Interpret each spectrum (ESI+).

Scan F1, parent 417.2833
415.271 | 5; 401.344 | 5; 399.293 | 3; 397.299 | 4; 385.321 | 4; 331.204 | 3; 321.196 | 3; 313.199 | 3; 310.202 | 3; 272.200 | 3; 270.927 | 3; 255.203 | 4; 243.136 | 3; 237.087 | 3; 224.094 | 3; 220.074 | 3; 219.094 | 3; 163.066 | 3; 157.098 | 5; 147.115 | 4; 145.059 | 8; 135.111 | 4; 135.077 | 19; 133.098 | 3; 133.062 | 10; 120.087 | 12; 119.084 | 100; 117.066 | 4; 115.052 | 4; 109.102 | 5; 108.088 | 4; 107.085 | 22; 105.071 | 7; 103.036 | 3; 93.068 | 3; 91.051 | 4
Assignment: Tentative composition C24H40NaO4+. What was isolated is the M+2 isotope of that ion. Estimated probability 0.63. tR 526 s.

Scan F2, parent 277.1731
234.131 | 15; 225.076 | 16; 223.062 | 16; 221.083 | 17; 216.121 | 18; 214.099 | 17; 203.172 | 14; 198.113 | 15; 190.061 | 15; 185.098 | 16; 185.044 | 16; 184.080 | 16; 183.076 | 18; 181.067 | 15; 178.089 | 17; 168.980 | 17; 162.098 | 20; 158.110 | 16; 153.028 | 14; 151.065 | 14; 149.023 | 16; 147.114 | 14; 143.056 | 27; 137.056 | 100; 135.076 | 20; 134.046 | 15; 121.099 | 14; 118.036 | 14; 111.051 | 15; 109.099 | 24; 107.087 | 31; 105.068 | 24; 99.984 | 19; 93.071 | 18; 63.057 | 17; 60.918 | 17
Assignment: Mass differences fit C2H2O3 to 203.172. Small ions: 107.087 C8H11+, 93.071 C7H9+. No confident formula. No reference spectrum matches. tR 511 s.

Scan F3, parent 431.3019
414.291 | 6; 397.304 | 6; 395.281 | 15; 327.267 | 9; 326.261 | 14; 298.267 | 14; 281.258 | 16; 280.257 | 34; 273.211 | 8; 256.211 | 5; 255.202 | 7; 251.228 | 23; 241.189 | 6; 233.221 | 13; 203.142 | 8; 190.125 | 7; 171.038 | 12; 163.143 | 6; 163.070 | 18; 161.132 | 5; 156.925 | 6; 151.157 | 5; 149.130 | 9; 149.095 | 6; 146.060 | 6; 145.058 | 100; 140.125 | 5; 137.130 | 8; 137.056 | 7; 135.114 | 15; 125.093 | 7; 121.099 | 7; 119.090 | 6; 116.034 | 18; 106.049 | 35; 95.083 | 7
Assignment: Mass differences fit 2 H2O to 395.281. Small ions: 116.034 C4H6NO3+, 106.049 C3H8NO3+. No confident formula. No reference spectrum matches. tR 556 s.

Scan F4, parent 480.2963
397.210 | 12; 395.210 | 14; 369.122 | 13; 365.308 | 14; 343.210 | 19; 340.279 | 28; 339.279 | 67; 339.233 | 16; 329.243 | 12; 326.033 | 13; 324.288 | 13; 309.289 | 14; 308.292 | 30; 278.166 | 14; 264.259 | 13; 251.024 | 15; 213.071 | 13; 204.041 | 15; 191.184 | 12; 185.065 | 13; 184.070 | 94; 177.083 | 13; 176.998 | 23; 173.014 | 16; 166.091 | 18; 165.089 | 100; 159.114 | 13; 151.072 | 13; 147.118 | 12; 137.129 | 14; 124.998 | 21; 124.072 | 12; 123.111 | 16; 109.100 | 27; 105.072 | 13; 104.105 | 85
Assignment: Mass differences fit C2H8NO4P to 339.279. No confident formula. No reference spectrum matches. tR 562 s.

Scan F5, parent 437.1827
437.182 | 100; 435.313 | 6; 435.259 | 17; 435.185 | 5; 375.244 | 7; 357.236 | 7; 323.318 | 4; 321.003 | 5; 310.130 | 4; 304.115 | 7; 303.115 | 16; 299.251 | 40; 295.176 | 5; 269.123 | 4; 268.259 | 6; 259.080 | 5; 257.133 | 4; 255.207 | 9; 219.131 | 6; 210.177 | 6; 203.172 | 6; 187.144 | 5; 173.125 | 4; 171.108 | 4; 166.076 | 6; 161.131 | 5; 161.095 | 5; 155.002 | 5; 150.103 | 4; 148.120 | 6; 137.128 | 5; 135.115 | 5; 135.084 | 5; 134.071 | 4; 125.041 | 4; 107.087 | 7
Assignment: Small ions: 107.087 C8H11+. No confident formula. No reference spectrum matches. tR 514 s.

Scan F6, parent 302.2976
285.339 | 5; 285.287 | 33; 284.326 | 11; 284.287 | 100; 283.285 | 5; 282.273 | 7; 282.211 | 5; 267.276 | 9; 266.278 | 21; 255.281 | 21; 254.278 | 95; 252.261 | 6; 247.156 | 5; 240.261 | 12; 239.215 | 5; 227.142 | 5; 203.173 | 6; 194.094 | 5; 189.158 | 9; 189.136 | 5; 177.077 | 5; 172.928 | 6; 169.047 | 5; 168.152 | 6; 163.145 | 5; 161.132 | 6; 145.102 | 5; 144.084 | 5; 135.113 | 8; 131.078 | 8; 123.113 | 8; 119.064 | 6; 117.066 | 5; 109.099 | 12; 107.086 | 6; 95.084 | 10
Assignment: Mass differences fit H2O to 284.287, 2 H2O to 266.278. No confident formula. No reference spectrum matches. tR 514 s.

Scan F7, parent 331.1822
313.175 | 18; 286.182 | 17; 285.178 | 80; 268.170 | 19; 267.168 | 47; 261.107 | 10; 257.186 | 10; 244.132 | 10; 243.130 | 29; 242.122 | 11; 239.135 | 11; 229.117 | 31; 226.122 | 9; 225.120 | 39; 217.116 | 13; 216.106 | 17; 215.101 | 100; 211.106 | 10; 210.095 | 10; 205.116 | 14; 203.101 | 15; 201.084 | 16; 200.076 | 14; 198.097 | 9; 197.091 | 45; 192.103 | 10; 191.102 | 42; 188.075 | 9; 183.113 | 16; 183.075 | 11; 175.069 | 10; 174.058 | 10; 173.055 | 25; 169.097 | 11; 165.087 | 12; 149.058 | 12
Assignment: Mass differences fit CH2O2 to 285.178, CH2O2 + H2O to 267.168. No confident formula. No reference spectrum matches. tR 519 s.

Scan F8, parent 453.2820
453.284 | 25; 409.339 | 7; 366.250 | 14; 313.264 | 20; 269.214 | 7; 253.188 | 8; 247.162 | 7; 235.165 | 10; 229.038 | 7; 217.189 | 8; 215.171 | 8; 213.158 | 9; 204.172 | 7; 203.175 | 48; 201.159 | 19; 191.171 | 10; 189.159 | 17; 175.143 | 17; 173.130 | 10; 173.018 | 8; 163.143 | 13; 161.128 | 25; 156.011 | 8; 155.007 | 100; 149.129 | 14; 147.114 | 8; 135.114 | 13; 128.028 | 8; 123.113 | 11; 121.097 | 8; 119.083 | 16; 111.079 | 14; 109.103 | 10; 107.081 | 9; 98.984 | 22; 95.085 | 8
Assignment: Small ions: 109.103 C8H13+. No confident formula. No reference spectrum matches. tR 564 s.

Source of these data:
Sample origin: Homo sapiens
MS platform: maXis
Study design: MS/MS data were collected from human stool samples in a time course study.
Sample metadata: method: maXis instrument, MS/MS; material: stool
Data set: Human Stool Study from Human Stool
